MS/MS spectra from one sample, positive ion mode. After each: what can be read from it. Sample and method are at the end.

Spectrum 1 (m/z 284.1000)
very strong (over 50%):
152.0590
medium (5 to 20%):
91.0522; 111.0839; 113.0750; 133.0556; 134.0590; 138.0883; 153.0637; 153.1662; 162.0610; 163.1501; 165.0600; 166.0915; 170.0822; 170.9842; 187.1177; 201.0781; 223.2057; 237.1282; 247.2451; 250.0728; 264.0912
Tentative composition C10H14N5O5+. Estimated probability 0.68. RT = 0.7 min.
Fragment ions: 170.0822: C8H12NO3+ | 152.0590: C7H8N2O2+•
Possible structures for C10H13N5O5 [M+H]+ (probability): 19% Guanosine, Nc1nc2c(ncn2C2OC(CO)C(O)C2O)c(=O)[nH]1 | 81% other

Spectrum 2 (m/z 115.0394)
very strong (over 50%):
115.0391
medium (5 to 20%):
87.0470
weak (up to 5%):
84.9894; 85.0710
C5H7O3+; most likely C5H6O3 as [M+H]+. No structure assigned. RT = 0.9 min

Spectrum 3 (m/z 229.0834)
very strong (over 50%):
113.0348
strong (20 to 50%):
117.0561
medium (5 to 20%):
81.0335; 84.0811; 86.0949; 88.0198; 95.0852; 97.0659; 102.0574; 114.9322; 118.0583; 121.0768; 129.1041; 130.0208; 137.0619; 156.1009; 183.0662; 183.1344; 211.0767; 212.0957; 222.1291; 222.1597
Tentative composition C9H13N2O5+. Estimated probability 0.86. RT = 0.8 min.
Fragment ions: 121.0768: C7H9N2+ | 117.0561: C5H9O3+ | 113.0348: C4H5N2O2+ | 97.0659: C6H9O+ | 95.0852: C7H11+ | 84.0811: C5H10N+ | 81.0335: C5H5O+
Possible structures for C9H12N2O5 [M+H]+ (probability): 26% deoxyuridine, O=c1ccn(C2CC(O)C(CO)O2)c(=O)[nH]1 | 74% other

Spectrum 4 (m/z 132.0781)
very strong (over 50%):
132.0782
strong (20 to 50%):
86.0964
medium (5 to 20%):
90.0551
Composition C4H10N3O2+; not identified further. RT = 0.3 min

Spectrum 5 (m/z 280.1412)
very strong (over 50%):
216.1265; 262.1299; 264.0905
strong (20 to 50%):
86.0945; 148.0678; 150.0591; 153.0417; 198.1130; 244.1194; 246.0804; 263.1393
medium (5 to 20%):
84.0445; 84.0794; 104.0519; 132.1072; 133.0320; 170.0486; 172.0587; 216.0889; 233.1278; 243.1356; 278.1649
Tentative composition C11H22NO7+. This scan alone may not settle the call. Much of the strong signal is not assigned to this ion. RT = 0.4 min

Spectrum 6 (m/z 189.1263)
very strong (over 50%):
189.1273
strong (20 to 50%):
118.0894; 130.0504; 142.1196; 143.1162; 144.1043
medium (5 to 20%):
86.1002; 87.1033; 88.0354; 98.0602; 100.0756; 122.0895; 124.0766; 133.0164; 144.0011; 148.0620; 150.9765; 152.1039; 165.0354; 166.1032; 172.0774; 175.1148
Precursor loses CH3NO to 144.1043. Formula: undetermined. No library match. RT = 0.5 min

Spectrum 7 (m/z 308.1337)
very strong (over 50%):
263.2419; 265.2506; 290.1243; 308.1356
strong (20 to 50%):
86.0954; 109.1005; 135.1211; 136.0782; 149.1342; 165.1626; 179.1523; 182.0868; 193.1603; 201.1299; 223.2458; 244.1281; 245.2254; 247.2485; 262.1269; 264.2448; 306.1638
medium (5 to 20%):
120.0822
Tentative composition C12H22NO8+. This scan alone may not settle the call. Much of the strong signal is not assigned to this ion. RT = 0.9 min

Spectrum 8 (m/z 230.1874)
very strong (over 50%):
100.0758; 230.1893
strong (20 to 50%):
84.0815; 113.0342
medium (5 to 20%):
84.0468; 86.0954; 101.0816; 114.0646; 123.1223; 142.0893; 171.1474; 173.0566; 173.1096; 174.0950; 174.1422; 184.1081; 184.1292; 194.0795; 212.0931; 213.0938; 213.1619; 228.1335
Precursor loses NH3 to 213.1619. Small ions: 84.0815 C5H10N+. Candidate ion formulas, none certain: C11H24N3O2+ (score 0.25, explains 25%). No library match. RT = 0.7 min

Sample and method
Sample origin: Mus musculus
Acquired on: maXis
Preparation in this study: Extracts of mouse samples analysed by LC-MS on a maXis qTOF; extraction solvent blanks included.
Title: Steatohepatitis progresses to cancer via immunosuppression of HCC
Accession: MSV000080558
